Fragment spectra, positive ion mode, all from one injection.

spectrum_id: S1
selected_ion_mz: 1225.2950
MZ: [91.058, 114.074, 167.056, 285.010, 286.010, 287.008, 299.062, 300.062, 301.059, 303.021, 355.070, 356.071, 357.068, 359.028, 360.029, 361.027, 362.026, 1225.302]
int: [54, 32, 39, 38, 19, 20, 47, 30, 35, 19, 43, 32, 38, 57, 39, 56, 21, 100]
No confident formula. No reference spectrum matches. Observed at 10.5 min.

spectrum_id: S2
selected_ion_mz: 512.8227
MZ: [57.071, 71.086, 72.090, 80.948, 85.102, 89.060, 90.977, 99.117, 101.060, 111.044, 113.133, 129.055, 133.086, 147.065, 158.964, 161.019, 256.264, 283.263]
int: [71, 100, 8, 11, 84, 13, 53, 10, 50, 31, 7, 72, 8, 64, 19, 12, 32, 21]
Small ions: 129.055 C6H9O3+, 113.133 C8H17+, 111.044 C6H7O2+, 101.060 C5H9O2+, 99.117 C7H15+, 89.060 C4H9O2+, 85.102 C6H13+, 71.086 C5H11+, 57.071 C4H9+. No confident formula. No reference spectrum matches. Observed at 10.8 min.

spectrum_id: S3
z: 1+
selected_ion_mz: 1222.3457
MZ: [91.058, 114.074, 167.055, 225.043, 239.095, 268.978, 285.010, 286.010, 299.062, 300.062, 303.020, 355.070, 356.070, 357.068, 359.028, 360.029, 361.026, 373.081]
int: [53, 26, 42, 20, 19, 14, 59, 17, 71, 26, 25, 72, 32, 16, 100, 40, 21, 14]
Reads as siloxane background ion. Estimated probability 0.95. Observed at 11.5 min.

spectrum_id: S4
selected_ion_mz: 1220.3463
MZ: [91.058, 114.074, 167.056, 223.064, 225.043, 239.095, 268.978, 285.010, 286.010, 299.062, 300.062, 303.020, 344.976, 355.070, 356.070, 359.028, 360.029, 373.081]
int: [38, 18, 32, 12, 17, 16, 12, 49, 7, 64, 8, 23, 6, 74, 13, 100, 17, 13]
Reads as siloxane background ion. Estimated probability 0.95. Observed at 11.5 min.

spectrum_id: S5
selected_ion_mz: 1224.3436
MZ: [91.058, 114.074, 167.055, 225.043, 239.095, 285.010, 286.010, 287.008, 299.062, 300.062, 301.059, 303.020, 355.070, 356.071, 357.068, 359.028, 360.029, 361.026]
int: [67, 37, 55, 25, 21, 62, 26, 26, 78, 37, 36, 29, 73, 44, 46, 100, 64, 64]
Reads as siloxane background ion. Estimated probability 0.95. Observed at 11.3 min.

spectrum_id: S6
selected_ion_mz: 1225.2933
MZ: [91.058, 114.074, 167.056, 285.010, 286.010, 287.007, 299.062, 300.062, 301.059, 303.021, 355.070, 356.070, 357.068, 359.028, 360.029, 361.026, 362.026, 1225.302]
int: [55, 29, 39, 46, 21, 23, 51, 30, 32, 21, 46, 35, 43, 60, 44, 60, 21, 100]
No confident formula. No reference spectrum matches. Observed at 11.5 min.

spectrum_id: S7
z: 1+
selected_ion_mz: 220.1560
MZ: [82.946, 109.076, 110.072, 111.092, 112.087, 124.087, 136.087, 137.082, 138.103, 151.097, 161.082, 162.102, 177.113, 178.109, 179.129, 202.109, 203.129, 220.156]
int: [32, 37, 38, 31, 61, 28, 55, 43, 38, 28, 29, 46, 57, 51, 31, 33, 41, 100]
Best ion formula, uncertain: C11H18N5+. Estimated probability 0.52. Observed at 10.3 min.
Peak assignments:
  m/z 109.076 C6H9N2+
  m/z 110.072 C5H8N3+
  m/z 111.092 C6H11N2+
  m/z 112.087 C5H10N3+
  m/z 124.087 C6H10N3+
  m/z 136.087 C7H10N3+
  m/z 137.082 C6H9N4+
  m/z 138.103 C7H12N3+
  m/z 151.097 C7H11N4+
  m/z 161.082 C8H9N4+
  m/z 162.102 C9H12N3+
  m/z 178.109 C8H12N5+
  m/z 179.129 C9H15N4+
  m/z 203.129 C11H15N4+
  m/z 220.156 C11H18N5+ precursor

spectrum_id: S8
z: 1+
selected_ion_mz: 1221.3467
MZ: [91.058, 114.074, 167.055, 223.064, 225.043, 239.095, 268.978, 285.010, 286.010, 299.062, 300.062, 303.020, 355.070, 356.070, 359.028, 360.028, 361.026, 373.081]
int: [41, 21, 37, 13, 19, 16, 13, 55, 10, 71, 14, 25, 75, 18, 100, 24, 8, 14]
Reads as siloxane background ion. Estimated probability 0.95. Observed at 11.3 min.

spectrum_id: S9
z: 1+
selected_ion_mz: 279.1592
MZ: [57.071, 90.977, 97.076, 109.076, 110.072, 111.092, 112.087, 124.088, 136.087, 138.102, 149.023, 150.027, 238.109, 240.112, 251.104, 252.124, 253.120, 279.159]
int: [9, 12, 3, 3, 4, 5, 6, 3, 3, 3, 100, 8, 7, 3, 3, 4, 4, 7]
C16H23O4+; most likely C16H22O4 as [M+H]+. No structure assigned. Estimated probability 0.90. Observed at 10.5 min.
Ranked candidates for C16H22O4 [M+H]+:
  Diisobutyl phthalate, CC(C)COC(=O)c1ccccc1C(=O)OCC(C)C: 0.10
  Octyl hydrogen phthalate, CCCCCCCCOC(=O)c1ccccc1C(=O)O: 0.09
  Dibutyl phthalate, CCCCOC(=O)c1ccccc1C(=O)OCCCC: 0.04
  other: 0.77
Peak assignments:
  m/z 57.071 C4H9+
  m/z 149.023 C8H5O3+
  m/z 279.159 C16H23O4+ precursor

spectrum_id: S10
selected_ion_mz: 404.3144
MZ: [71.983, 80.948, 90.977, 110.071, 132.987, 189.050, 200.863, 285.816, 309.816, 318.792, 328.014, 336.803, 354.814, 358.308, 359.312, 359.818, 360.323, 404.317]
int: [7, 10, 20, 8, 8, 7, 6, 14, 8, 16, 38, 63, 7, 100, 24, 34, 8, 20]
Small ions: 110.071 C5H8N3+. No confident formula. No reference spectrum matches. Observed at 9.7 min.

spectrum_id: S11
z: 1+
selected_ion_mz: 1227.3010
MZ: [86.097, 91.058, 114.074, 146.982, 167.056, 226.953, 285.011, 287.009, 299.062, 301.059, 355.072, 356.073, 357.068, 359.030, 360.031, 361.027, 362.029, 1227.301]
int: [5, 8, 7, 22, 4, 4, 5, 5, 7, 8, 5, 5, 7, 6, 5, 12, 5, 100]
Small ions: 86.097 C5H12N+. No confident formula. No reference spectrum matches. Observed at 10.1 min.

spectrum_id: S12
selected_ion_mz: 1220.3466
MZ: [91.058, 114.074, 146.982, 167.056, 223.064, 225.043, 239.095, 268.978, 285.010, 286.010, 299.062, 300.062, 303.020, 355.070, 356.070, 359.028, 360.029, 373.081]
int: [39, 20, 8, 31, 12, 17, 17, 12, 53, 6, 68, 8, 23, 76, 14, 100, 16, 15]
Reads as siloxane background ion. Estimated probability 0.95. Observed at 10.3 min.

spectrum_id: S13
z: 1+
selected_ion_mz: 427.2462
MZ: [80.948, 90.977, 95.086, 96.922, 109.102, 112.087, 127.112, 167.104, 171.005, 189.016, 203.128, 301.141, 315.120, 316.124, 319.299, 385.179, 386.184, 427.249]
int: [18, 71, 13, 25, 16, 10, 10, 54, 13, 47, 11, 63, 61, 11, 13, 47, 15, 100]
Best ion formula, uncertain: C24H36NaO5+. Estimated probability 0.53. Observed at 9.2 min.
Peak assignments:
  m/z 95.086 C7H11+
  m/z 109.102 C8H13+
  m/z 127.112 C8H15O+
  m/z 167.104 C8H16NaO2+
  m/z 189.016 C8H6NaO4+
  m/z 203.128 C10H19O4+
  m/z 301.141 C16H22NaO4+
  m/z 315.120 C16H20NaO5+
  m/z 427.249 C24H36NaO5+ precursor

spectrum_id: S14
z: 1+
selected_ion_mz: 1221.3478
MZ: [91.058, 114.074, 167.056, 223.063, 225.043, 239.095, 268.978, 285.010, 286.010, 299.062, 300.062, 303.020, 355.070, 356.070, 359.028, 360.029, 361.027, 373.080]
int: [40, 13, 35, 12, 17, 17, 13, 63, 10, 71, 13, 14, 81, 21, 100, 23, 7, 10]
Reads as siloxane background ion. Estimated probability 0.95. Observed at 10.7 min.

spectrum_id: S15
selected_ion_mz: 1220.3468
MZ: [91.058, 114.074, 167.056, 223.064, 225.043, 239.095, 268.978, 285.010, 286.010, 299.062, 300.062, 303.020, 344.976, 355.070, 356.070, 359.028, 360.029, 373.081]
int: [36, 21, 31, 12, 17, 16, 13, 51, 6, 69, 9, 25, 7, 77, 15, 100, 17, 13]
Reads as siloxane background ion. Estimated probability 0.95. Observed at 11.1 min.

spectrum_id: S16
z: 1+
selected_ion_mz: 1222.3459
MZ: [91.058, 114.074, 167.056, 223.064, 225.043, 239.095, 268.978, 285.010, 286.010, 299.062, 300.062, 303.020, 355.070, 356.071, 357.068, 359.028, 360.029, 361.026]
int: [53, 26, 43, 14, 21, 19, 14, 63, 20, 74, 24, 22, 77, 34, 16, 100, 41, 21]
Reads as siloxane background ion. Estimated probability 0.95. Observed at 11.1 min.

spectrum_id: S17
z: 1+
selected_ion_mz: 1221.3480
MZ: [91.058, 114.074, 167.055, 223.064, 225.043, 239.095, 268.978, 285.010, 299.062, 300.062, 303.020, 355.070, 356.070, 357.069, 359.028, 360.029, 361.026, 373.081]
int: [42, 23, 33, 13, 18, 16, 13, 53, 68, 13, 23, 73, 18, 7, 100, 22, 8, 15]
Reads as siloxane background ion. Estimated probability 0.95. Observed at 9.4 min.

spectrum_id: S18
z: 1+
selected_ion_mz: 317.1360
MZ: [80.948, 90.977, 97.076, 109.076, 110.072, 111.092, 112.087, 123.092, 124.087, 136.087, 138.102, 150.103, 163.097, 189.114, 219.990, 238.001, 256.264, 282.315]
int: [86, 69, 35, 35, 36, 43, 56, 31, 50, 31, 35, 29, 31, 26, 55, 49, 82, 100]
Small ions: 163.097 C7H15O4+, 150.103 C8H12N3+, 136.087 C7H10N3+, 124.087 C6H10N3+, 123.092 C7H11N2+, 112.087 C5H10N3+, 111.092 C6H11N2+, 110.072 C5H8N3+, 109.076 C6H9N2+, 97.076 C5H9N2+. Commonly read as 110.072 (histidine immonium), though other structures fit. No confident formula. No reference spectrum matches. Observed at 10.8 min.

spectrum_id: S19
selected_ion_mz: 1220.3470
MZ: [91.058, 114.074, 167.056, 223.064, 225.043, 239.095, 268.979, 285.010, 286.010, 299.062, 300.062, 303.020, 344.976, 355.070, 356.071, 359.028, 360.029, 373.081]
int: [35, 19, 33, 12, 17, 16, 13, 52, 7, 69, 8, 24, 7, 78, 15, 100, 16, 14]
Reads as siloxane background ion. Estimated probability 0.95. Observed at 10.7 min.

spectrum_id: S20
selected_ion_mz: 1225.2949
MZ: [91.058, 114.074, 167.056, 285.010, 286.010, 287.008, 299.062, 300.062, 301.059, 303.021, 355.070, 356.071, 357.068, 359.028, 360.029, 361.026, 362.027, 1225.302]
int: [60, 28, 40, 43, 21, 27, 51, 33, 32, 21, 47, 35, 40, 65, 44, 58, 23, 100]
No confident formula. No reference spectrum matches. Observed at 11.0 min.

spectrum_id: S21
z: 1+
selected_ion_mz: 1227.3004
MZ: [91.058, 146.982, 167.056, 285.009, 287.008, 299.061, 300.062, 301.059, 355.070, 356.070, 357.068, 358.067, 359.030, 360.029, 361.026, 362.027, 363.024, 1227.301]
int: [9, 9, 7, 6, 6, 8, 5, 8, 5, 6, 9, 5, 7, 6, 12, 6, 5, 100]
No confident formula. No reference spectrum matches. Observed at 10.7 min.

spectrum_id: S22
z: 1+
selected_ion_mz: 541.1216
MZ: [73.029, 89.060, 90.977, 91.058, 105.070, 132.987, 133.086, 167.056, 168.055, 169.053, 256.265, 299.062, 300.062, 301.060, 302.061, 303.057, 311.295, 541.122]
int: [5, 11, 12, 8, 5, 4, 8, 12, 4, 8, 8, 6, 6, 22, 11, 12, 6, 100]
Small ions: 133.086 C6H13O3+, 105.070 C8H9+, 89.060 C4H9O2+, 73.029 C3H5O2+. Commonly read as 133.086 (polyethylene glycol unit), 89.060 (polyethylene glycol unit), though other structures fit. No confident formula. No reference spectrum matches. Observed at 10.1 min.

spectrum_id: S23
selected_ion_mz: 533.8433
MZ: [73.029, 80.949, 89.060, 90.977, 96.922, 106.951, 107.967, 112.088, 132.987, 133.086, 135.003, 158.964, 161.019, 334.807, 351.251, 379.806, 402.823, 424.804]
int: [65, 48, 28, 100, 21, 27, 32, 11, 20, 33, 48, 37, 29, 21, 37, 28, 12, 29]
Reads as inorganic or metal-containing ion. Estimated probability 0.80. Observed at 11.3 min.

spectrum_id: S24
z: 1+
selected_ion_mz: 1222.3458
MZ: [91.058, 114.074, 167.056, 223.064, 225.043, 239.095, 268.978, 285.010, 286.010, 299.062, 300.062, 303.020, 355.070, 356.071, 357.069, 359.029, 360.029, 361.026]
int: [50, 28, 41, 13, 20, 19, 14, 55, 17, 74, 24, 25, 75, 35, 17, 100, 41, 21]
Reads as siloxane background ion. Estimated probability 0.95. Observed at 10.4 min.

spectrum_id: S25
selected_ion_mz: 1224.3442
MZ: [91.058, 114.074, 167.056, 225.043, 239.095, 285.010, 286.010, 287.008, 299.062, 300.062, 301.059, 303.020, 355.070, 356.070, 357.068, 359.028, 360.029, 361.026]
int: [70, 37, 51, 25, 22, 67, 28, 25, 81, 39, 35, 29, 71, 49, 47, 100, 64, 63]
Reads as siloxane background ion. Estimated probability 0.95. Observed at 10.9 min.

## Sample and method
Sample origin: Mus musculus
Instrument: Q Exactive Plus
Material: cells
Strain: Neuro-2a
Treatment: imidacloprid
Dataset: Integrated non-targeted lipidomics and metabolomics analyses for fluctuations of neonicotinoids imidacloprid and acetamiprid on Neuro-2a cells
